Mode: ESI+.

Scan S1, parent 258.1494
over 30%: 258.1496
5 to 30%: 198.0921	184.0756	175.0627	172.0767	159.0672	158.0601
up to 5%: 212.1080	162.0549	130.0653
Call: Precursor loses C2H6O to 212.1080. Fragments with one fitting formula: 130.0653 C9H8N+. RT 508 s.

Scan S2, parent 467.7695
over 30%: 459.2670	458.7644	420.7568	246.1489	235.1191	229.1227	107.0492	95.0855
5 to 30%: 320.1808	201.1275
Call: Fragments with one fitting formula: 107.0492 C7H7O+, 95.0855 C7H11+. RT 511 s.

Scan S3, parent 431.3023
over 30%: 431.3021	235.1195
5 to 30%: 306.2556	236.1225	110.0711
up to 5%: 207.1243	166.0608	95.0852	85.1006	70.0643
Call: Fragments with one fitting formula: 110.0711 C5H8N3+, 95.0852 C7H11+. Candidate ion formulas, none certain: C24H39N4O3+ 0.31. RT 513 s.

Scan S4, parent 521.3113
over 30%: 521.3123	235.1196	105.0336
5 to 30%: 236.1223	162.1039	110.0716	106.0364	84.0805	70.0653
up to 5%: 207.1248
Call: Fragments with one fitting formula: 110.0716 C5H8N3+, 84.0805 C5H10N+, 70.0653 C4H8N+. RT 513 s.

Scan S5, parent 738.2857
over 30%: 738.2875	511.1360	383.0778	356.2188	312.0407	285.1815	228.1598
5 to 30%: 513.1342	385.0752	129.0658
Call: Fragments with one fitting formula: 129.0658 C5H9N2O2+. Candidate ion formulas, none certain: C28H45N9NaO11S+ 0.11. RT 515 s.

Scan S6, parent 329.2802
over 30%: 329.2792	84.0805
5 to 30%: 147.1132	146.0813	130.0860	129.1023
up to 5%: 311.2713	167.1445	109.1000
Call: [M+H]+ of C18H36N2O3; a weak lead is Lauroyl Lysine, CCCCCCCCCCCC(=O)NCCCCC(N)C(=O)O or something close to it. Likely class: Carboxylic acids and derivatives. (p = 0.62). RT 516 s.
Ranked candidates for C18H36N2O3 [M+H]+: Lauroyl Lysine, CCCCCCCCCCCC(=O)NCCCCC(N)C(=O)O (0.62); Lys-C12:0, CCCCCCCCCCCC(=O)NC(CCCCN)C(=O)O (0.10); other (0.28)

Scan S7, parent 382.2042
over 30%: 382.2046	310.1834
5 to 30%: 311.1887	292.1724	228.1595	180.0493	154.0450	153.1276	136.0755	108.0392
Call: Fragments with one fitting formula: 153.1276 C10H17O+, 136.0755 C8H10NO+. Candidate ion formulas, none certain: C20H32NO4S+ 0.32. RT 518 s.

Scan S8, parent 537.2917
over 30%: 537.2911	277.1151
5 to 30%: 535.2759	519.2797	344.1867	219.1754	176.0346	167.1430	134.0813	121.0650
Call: Precursor loses H2O to 519.2797. Fragments with one fitting formula: 167.1430 C11H19O+, 134.0813 C5H12NO3+, 121.0650 C8H9O+. RT 519 s.

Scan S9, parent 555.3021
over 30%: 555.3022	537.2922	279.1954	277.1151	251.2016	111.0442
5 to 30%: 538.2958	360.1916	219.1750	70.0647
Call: Precursor loses H2O to 537.2922. Fragments with one fitting formula: 111.0442 C6H7O2+, 70.0647 C4H8N+. RT 521 s.

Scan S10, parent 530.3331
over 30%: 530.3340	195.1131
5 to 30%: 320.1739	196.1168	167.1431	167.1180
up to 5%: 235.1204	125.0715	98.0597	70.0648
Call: Fragments with one fitting formula: 167.1431 C11H19O+, 167.1180 C9H15N2O+. Candidate ion formulas, none certain: C28H44N5O5+ 0.14. RT 525 s.

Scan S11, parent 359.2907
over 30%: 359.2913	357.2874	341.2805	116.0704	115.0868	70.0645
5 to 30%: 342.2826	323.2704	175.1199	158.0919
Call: Precursor loses H2O to 341.2805. Main product ions: 341.2805 C19H37N2O3+, 323.2704 C19H35N2O2+, 116.0704 C5H10NO2+, 115.0868 C5H11N2O+, 70.0645 C4H8N+. [M+H]+ of C19H38N2O4; probably 3-hydroxytetradecanoyl ornithine, CCCCCCCCCCCC(O)CC(=O)NC(CCCN)C(=O)O or a near isomer. Likely class: Carboxylic acids and derivatives. (p = 0.87). RT 529 s.
Ranked candidates for C19H38N2O4 [M+H]+: 3-hydroxytetradecanoyl ornithine, CCCCCCCCCCCC(O)CC(=O)NC(CCCN)C(=O)O (0.87); other (0.13)

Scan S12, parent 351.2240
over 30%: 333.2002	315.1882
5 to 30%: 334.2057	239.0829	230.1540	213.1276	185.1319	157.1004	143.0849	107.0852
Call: Fragments with one fitting formula: 107.0852 C8H11+. RT 531 s.

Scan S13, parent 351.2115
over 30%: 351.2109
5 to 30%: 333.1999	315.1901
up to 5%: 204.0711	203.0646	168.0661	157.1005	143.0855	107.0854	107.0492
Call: Precursor loses H2O to 333.1999, 2 H2O to 315.1901. Fragments with one fitting formula: 143.0855 C11H11+, 107.0854 C8H11+, 107.0492 C7H7O+. RT 532 s.

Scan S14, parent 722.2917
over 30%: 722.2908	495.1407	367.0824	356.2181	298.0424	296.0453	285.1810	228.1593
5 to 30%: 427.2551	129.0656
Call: Fragments with one fitting formula: 129.0656 C5H9N2O2+. RT 537 s.

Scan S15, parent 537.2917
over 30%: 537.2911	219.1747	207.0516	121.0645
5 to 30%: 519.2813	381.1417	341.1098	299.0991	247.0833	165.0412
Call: Precursor loses H2O to 519.2813. Fragments: 519.2813 C26H39N4O7+, 219.1747 C15H23O+, 207.0516 C8H7N4O3+, 121.0645 C8H9O+. C26H41N4O8+; most likely C26H40N4O8 as [M+H]+. No structure assigned. (p = 0.72). RT 540 s.

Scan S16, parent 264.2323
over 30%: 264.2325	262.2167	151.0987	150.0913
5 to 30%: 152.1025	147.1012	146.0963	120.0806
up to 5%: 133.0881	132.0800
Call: Fragment formulas: 150.0913 C9H12NO+, 132.0800 C9H10N+, 120.0806 C8H10N+. C17H30NO+; most likely C17H29NO as [M+H]+. No structure assigned. (p = 0.71). RT 547 s.

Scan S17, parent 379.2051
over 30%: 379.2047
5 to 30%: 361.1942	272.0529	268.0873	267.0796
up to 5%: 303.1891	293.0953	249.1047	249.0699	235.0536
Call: Precursor loses H2O to 361.1942. Fragments: 361.1942 C20H29N2O2S+, 267.0796 C12H15N2O3S+, 249.0699 C12H13N2O2S+. Tentative composition C20H31N2O3S+. (p = 0.74). RT 549 s.

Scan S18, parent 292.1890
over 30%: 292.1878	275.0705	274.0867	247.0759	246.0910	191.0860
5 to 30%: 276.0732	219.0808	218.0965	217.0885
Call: The ion is C15H27NNaO3+. Another ion of the same compound would help confirm this. Much of the strong signal is not assigned to this ion. RT 552 s.

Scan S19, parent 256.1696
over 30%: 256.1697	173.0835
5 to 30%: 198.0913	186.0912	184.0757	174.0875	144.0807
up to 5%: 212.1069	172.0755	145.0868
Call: Fragments with one fitting formula: 144.0807 C10H10N+. Candidate ion formulas, none certain: C17H22NO+ 0.87. Top candidate: [M+H]+ of C17H21NO. RT 552 s.

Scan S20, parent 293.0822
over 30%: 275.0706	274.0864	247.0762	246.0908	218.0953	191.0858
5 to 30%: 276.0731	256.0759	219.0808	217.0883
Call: Precursor loses H2O to 275.0706, CH2O2 to 247.0762, C2H2O3 to 219.0808. RT 554 s.

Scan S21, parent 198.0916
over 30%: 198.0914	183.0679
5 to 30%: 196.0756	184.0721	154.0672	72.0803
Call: C13H12NO+; most likely C13H11NO as [M+H]+. No structure assigned. RT 557 s.

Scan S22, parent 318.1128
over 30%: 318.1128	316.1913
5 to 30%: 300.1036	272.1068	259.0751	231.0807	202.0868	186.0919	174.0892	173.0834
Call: Main product ions: 259.0751 C18H11O2+, 231.0807 C17H11O+, 202.0868 C12H12NO2+, 186.0919 C12H12NO+. Tentative composition C20H16NO3+. RT 562 s.

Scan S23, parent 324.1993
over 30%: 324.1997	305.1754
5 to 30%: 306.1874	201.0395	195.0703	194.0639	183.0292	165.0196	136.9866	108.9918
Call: Precursor loses H2O to 306.1874. Tentative composition C18H30NO2S+. This scan alone may not settle the call. RT 565 s.

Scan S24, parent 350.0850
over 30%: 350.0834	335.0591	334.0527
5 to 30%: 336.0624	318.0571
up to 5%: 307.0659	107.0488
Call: Fragments: 334.0527 C19H12NO3S+, 318.0571 C19H12NO2S+, 107.0488 C7H7O+. C20H16NO3S+; most likely C20H15NO3S as [M+H]+. No structure assigned. (p = 0.72). RT 569 s.

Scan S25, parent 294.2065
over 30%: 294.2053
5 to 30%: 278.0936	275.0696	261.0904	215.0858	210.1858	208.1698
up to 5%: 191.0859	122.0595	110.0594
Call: Not annotated. RT 570 s.

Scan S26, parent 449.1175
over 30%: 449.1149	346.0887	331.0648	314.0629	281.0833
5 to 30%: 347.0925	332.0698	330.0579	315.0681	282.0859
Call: Fragments: 346.0887 C21H16NO2S+, 314.0629 C20H12NOS+. Tentative composition C24H21N2O5S+. (p = 0.70). RT 573 s.

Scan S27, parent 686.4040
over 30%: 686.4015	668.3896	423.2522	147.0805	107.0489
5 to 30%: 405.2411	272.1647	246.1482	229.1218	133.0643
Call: Fragments with one fitting formula: 107.0489 C7H7O+. RT 575 s.

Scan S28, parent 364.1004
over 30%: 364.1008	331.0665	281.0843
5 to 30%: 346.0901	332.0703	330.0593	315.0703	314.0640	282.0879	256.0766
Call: Precursor loses H2O to 346.0901. Fragment formulas: 346.0901 C21H16NO2S+, 330.0593 C20H12NO2S+, 314.0640 C20H12NOS+, 256.0766 C18H10NO+. C21H18NO3S+; most likely C21H17NO3S as [M+H]+. No structure assigned. (p = 0.78). RT 579 s.

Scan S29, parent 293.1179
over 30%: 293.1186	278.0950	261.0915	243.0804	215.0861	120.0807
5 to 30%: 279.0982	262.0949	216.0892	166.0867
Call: Precursor loses CH4O to 261.0915. Fragments with one fitting formula: 120.0807 C8H10N+. RT 580 s.

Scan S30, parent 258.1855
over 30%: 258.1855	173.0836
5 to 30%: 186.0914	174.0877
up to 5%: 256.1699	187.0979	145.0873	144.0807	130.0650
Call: Assigned ions: 186.0914 C12H12NO+, 144.0807 C10H10N+. Likely HMHQ, CCCCCCCc1[nH]c2ccccc2c(=O)c1C (C17H23NO, [M+H]+). Likely class: Quinolines and derivatives. (p = 0.83). RT 586 s.
Ranked candidates for C17H23NO [M+H]+: HMHQ, CCCCCCCc1[nH]c2ccccc2c(=O)c1C (0.83); other (0.17)

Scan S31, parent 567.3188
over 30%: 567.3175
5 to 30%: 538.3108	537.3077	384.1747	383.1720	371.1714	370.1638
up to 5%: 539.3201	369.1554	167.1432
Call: Precursor loses CH2O to 537.3077. Fragments with one fitting formula: 167.1432 C11H19O+. RT 586 s.

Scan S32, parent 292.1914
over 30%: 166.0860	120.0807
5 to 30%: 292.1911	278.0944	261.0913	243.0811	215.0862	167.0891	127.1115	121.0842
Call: Peaks explained: 166.0860 C9H12NO2+, 127.1115 C8H15O+, 120.0807 C8H10N+. Tentatively Phe-C8:0, CCCCCCCC(=O)NC(Cc1ccccc1)C(=O)O (C17H25NO3, [M+H]+). Likely class: Carboxylic acids and derivatives. (p = 0.68). RT 586 s.
Ranked candidates for C17H25NO3 [M+H]+: Phe-C8:0, CCCCCCCC(=O)NC(Cc1ccccc1)C(=O)O (0.68); other (0.32)

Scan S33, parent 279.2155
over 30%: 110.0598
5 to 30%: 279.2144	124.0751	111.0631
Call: Tentative composition C17H28NO2+. The selected precursor is its M+1 isotope peak. (p = 0.81). RT 589 s.

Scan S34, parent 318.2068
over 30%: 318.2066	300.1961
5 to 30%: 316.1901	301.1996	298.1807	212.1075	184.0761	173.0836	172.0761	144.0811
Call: Precursor loses H2O to 300.1961. Candidate ion formulas, none certain: C19H28NO3+ 0.96. Top candidate: [M+H]+ of C19H27NO3. Under C19H28NO3+: fragment formulas: 300.1961 C19H26NO2+, 172.0761 C11H10NO+, 144.0811 C10H10N+. RT 590 s.

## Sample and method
Source: Burkholderia thailandensis
MS platform: impact II
Sample metadata: material: bacterial culture extract
Tags: microbeMAAST, Burkholderia, Virbrio
Accession: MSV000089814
